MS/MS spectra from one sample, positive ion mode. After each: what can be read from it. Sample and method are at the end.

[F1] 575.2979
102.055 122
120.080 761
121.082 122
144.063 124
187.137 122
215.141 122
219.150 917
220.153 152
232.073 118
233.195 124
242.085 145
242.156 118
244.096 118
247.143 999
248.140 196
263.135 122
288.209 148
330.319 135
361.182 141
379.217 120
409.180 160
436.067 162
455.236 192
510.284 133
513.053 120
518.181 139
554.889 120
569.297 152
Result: Small ions: 120.080 C8H10N+, 102.055 C4H8NO2+. Often a marker: 120.080 (phenylalanine immonium); isomers are possible. No confident formula. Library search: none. RT = 5.0 min

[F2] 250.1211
90.080 32
97.989 86
98.978 57
105.067 54
109.067 42
115.917 56
119.032 38
120.078 53
124.090 51
130.073 57
131.084 36
133.967 47
134.094 34
136.072 60
147.065 52
150.016 34
151.973 41
153.006 41
157.023 48
159.067 999 C10H9NO+•
160.070 190
162.942 40
167.040 49
181.079 36
185.133 55
214.951 46
226.104 44
250.122 154 C17H16NO+ (precursor)
Result: Tentative composition C17H16NO+. RT = 5.2 min

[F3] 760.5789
135.005 83
146.979 89
172.067 72
173.124 97
184.072 999 C5H15NO4P+
185.074 69
215.141 83 C15H19O+
217.114 77
225.082 74
244.084 77
247.046 75
247.109 90 C11H20O4P+
269.170 146
279.117 98
366.188 75
377.160 100
393.036 92
399.236 83
415.218 113
433.787 77
525.014 87
529.844 84
547.208 75
606.771 72
611.128 87
615.948 89
703.066 70
760.584 97 C42H83NO8P+ (precursor)
Result: Likely formula C42H82NO8P ([M+H]+, ion C42H83NO8P+). Class: Glycerophospholipids. RT = 5.2 min

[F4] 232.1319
92.067 57
97.994 65
103.035 60
105.036 65
116.047 119
120.045 66
130.065 217 C9H8N+
132.103 60
145.047 58
147.090 60
158.061 207 C10H8NO+
159.067 999 C10H9NO+•
160.071 69
162.052 164
163.058 115
172.075 431 C11H10NO+
173.081 246
174.060 57
176.064 57
177.042 57
178.919 61
186.129 61
199.096 69
200.105 338 C13H14NO+
201.106 96
215.121 58
230.151 101
232.130 167 C14H18NO2+ (precursor)
Result: Likely formula C14H17NO2 ([M+H]+, ion C14H18NO2+). RT = 5.3 min

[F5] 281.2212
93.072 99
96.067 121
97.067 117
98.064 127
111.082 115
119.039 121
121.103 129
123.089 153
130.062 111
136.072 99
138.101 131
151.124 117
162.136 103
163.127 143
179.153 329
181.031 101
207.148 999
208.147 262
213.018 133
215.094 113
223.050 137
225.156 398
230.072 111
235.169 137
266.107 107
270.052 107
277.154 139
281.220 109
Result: Tentative composition C16H29N2O2+. Some main peaks are unassigned, so the spectrum may be mixed. RT = 5.5 min

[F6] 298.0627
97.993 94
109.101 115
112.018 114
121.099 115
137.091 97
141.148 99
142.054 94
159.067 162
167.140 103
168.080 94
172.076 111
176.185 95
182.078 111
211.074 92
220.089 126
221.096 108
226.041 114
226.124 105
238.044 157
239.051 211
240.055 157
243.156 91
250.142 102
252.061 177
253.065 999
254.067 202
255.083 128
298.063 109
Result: Tentative composition C15H12N3O2S+. A better scan would help confirm this. RT = 5.7 min

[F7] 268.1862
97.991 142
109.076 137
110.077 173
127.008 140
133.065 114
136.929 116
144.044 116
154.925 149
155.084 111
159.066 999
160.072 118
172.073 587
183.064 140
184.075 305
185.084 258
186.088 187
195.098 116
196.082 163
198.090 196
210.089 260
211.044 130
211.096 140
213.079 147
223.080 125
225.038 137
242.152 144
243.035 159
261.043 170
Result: No confident formula. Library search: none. RT = 5.8 min

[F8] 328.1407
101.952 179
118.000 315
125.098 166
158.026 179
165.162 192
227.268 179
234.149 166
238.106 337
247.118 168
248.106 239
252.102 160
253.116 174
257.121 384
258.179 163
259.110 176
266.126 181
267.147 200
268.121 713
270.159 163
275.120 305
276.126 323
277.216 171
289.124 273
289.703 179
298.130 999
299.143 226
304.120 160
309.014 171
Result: Neutral losses: CH2O to 298.130, C2H4O2 to 268.121. No confident formula. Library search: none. RT = 5.9 min

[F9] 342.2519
93.069 61 C7H9+
99.023 70
99.069 60
105.034 150 C7H5O+
120.093 63
128.052 70
136.926 62
144.079 85 C10H10N+
158.064 64
158.082 75
159.087 65
163.075 155
171.090 96 C11H11N2+
180.074 62
185.104 99
199.119 75
213.137 69 C14H17N2+
221.139 70
236.112 116
240.233 153
241.167 100
241.231 61
264.265 68
269.164 82 C17H21N2O+
297.233 92 C20H29N2+
325.227 999 C21H29N2O+
326.229 294
342.251 315 C21H32N3O+ (precursor)
Result: Tentative composition C21H32N3O+. RT = 6.0 min

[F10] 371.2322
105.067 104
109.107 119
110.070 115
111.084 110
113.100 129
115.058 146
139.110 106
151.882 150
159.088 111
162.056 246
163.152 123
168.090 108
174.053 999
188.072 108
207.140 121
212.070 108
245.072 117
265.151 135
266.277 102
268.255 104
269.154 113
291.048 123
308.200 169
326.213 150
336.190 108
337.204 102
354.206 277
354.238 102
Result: Neutral losses: NH3 to 354.206, CH3NO to 326.213. Small ions: 110.070 C5H8N3+. No confident formula. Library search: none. RT = 6.0 min

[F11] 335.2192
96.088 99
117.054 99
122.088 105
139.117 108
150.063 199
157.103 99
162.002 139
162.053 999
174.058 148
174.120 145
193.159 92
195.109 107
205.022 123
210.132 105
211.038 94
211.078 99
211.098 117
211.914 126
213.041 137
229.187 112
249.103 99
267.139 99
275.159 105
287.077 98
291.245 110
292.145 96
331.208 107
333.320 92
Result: Small ions: 117.054 C5H9O3+. No confident formula. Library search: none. RT = 6.0 min

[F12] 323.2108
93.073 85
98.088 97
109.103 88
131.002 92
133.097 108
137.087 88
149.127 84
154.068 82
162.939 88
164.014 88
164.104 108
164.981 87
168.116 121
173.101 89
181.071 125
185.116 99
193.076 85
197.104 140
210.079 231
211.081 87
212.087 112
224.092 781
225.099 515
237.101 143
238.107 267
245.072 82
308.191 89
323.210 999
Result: Likely formula C21H26N2O ([M+H]+, ion C21H27N2O+). RT = 6.1 min

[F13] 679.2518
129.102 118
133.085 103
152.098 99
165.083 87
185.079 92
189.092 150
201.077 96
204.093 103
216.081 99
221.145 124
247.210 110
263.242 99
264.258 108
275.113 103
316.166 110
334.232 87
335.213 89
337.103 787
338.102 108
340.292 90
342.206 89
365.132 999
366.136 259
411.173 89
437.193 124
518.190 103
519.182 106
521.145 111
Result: Small ions: 129.102 C6H13N2O+. No confident formula. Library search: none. RT = 6.5 min

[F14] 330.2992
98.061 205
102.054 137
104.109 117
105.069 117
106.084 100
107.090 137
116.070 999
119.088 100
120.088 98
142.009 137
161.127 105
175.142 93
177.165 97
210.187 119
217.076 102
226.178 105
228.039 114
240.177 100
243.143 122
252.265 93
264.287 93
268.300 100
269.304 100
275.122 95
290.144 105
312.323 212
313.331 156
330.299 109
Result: Tentative composition C19H40NO3+. Some main peaks are unassigned, so the spectrum may be mixed. RT = 6.9 min

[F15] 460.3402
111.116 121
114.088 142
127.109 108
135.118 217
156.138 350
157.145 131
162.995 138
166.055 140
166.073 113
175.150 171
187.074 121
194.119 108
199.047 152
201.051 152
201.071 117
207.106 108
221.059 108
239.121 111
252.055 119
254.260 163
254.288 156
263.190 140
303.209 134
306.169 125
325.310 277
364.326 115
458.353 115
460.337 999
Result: Tentative composition C28H46NO4+. RT = 8.0 min

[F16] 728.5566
123.120 20
125.002 41
129.048 21
146.979 32
177.165 42
184.072 999 C5H15NO4P+
221.169 26
264.263 32
282.284 23
284.194 21
335.848 20
337.274 160 C21H37O3+
338.271 63
339.287 128 C21H39O3+
340.298 52 C24H38N+
363.287 25
392.300 21
587.541 36
589.515 45 C38H69O4+
590.554 35
591.580 21
669.458 40
669.503 26
671.486 20
Result: Probably PE O-36:3, C41H78NO7P, as [M+H]+. RT = 8.7 min

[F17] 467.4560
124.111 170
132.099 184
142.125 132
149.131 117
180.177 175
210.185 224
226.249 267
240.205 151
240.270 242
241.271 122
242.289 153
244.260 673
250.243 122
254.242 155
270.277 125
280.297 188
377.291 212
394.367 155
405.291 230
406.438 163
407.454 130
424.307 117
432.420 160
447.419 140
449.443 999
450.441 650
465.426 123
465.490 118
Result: Neutral losses: H2O + NH3 to 432.420. Small ions: 149.131 C11H17+, 124.111 C8H14N+. No confident formula. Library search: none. RT = 9.1 min

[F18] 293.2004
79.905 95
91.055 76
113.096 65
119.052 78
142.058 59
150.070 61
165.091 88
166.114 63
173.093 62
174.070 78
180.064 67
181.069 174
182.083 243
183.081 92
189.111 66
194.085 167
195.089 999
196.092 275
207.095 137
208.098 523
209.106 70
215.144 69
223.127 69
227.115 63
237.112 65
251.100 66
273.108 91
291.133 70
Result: Likely formula C20H24N2 ([M+H]+, ion C20H25N2+). Some main peaks are unassigned, so the spectrum may be mixed. RT = 9.3 min

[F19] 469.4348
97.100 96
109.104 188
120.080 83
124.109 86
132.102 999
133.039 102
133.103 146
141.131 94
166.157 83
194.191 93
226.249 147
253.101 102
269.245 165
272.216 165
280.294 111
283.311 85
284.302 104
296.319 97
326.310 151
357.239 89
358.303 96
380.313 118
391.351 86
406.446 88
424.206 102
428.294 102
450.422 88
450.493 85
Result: Small ions: 132.102 C6H14NO2+, 120.080 C8H10N+, 97.100 C7H13+. Candidate ion formulas, none certain: C28H57N2O3+ 0.17. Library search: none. RT = 9.6 min

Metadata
Organism or sample type: Homo sapiens
Instrument: maXis
Run details: treatment: culture in medium at set pH; dose: pH 7.5; clinical group: cystic fibrosis; material: cystic fibrosis sputum
Study: WinCF pH Experiment Dec 2015
Repository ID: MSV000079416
